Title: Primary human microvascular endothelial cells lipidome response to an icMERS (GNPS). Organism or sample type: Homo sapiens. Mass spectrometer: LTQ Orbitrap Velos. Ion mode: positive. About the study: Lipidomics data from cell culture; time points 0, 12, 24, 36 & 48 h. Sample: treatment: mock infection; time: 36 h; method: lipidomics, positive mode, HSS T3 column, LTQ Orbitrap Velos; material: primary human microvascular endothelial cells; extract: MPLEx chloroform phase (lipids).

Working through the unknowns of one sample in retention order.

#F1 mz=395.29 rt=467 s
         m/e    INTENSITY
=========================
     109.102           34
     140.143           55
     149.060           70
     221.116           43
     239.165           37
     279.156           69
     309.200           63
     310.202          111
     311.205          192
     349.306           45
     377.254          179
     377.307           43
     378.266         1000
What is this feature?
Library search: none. No confident formula. By mass alone: 140.143 C9H18N+.

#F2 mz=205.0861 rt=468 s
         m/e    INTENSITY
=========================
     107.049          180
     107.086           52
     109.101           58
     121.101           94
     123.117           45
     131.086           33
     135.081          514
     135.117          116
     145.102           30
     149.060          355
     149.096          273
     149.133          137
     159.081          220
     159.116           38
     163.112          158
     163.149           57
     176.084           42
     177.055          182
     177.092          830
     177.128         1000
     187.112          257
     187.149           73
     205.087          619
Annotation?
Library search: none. No confident formula. By mass alone: 149.096 C10H13O+, 135.081 C9H11O+, 107.086 C8H11+.

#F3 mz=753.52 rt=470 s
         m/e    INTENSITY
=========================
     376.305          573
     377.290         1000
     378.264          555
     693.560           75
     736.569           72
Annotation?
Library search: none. No confident formula.

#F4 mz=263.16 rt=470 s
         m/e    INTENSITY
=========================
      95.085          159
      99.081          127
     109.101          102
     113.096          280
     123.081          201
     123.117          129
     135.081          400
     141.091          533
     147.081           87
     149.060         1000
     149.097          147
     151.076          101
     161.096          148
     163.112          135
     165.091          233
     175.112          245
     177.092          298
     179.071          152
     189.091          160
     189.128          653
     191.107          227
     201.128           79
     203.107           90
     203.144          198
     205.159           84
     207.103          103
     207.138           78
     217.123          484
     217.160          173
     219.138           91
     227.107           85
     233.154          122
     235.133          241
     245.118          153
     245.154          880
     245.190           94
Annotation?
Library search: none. No confident formula. By mass alone: 141.091 C8H13O2+, 123.117 C9H15+, 109.101 C8H13+, 95.085 C7H11+.

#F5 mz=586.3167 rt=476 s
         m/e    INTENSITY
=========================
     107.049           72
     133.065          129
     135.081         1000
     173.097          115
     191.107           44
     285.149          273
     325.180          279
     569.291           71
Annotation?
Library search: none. No confident formula. By mass alone: 135.081 C9H11O+.

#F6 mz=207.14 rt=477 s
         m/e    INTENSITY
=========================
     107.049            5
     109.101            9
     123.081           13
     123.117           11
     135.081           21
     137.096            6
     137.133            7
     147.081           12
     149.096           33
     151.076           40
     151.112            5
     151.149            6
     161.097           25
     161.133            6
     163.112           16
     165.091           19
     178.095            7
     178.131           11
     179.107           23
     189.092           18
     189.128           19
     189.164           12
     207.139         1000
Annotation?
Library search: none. No confident formula. By mass alone: 163.112 C11H15O+, 161.133 C12H17+, 151.149 C11H19+, 151.112 C10H15O+, 149.096 C10H13O+, 137.133 C10H17+, 137.096 C9H13O+, 135.081 C9H11O+, 123.117 C9H15+, 123.081 C8H11O+, 109.101 C8H13+.

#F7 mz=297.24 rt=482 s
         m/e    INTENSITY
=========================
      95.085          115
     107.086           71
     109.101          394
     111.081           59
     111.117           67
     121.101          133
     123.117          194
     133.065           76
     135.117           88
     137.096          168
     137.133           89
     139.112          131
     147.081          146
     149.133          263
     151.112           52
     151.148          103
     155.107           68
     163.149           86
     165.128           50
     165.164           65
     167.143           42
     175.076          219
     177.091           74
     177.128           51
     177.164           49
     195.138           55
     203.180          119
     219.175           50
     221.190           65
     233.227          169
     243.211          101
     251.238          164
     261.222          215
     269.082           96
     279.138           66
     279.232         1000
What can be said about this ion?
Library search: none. No confident formula. By mass alone: 95.085 C7H11+.

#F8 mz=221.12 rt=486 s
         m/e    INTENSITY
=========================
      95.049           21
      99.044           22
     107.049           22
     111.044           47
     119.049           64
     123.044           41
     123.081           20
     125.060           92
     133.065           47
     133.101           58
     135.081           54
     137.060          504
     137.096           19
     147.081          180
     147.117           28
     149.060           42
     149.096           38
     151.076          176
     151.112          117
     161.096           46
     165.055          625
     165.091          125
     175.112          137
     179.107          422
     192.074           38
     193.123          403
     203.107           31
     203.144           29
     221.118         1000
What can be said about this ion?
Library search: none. No confident formula.

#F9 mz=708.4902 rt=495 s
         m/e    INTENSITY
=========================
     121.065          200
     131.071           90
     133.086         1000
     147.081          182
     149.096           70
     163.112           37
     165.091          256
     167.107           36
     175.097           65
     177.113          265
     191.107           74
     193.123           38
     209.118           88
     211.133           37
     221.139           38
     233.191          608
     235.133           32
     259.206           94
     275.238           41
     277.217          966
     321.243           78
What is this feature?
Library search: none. No confident formula. By mass alone: 149.096 C10H13O+, 133.086 C6H13O3+, 131.071 C6H11O3+, 121.065 C8H9O+. Commonly read as 133.086 (polyethylene glycol unit), though other structures fit.

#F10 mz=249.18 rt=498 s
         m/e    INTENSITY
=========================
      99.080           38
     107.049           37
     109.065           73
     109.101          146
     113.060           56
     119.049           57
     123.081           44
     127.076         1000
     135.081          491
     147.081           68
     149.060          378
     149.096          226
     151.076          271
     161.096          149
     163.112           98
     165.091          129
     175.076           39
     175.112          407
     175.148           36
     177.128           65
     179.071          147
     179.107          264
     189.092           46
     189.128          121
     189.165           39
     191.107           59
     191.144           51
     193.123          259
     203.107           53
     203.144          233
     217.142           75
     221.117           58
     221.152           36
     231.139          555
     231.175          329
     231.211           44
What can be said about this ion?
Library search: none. No confident formula.

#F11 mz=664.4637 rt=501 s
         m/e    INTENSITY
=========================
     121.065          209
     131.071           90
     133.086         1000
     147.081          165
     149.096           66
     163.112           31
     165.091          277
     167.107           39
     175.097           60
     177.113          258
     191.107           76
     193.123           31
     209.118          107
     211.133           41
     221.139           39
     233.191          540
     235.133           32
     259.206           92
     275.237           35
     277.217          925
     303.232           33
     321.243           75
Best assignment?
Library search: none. No confident formula. By mass alone: 149.096 C10H13O+, 133.086 C6H13O3+, 131.071 C6H11O3+, 121.065 C8H9O+. Commonly read as 133.086 (polyethylene glycol unit), though other structures fit.

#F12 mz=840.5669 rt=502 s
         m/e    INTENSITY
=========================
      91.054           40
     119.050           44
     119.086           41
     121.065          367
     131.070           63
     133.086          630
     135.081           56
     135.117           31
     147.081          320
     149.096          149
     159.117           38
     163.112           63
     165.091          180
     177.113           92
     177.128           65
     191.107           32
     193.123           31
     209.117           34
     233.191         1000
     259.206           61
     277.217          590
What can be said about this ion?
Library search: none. No confident formula. By mass alone: 163.112 C11H15O+, 149.096 C10H13O+, 135.081 C9H11O+, 133.086 C6H13O3+. Commonly read as 133.086 (polyethylene glycol unit), though other structures fit.

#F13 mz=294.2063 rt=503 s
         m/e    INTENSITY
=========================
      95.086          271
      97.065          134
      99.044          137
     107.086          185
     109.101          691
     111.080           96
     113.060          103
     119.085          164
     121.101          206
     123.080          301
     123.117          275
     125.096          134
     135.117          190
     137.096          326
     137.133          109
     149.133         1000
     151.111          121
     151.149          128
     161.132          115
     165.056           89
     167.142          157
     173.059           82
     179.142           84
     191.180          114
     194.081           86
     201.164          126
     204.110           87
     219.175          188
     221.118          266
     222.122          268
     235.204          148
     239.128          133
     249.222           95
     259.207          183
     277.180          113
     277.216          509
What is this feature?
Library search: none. No confident formula. By mass alone: 161.132 C12H17+, 151.149 C11H19+, 149.133 C11H17+, 137.133 C10H17+, 137.096 C9H13O+, 135.117 C10H15+, 123.117 C9H15+, 121.101 C9H13+, 119.085 C9H11+, 109.101 C8H13+, 107.086 C8H11+, 95.086 C7H11+.

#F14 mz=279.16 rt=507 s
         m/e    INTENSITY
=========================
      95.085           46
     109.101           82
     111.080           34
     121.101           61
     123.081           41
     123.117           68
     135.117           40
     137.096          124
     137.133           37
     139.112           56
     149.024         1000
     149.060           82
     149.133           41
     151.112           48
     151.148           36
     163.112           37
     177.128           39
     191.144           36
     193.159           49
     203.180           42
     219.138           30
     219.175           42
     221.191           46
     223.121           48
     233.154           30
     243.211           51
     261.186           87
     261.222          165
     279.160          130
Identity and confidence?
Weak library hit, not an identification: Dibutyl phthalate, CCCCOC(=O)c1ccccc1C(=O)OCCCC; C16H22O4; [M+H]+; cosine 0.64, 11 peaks. No confident formula. By mass alone: 139.112 C9H15O+, 137.096 C9H13O+, 123.117 C9H15+, 121.101 C9H13+, 109.101 C8H13+.

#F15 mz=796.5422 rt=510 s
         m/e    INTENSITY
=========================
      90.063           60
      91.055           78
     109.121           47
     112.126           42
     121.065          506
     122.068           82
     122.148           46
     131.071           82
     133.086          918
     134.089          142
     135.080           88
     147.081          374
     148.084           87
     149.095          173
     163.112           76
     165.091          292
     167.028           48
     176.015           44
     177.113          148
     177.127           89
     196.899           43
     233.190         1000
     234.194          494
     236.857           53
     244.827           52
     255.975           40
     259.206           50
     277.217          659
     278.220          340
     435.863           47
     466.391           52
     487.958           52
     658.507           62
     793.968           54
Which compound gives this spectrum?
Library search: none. No confident formula. By mass alone: 163.112 C11H15O+, 133.086 C6H13O3+, 131.071 C6H11O3+, 91.055 C7H7+. Commonly read as 133.086 (polyethylene glycol unit), though other structures fit.

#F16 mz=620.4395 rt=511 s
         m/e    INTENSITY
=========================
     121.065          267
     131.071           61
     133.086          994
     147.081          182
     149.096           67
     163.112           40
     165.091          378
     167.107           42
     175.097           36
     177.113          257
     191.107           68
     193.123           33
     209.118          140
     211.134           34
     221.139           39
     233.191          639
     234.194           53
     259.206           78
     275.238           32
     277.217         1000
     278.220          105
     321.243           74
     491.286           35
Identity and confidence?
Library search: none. No confident formula. By mass alone: 149.096 C10H13O+, 133.086 C6H13O3+, 131.071 C6H11O3+. Commonly read as 133.086 (polyethylene glycol unit), though other structures fit.
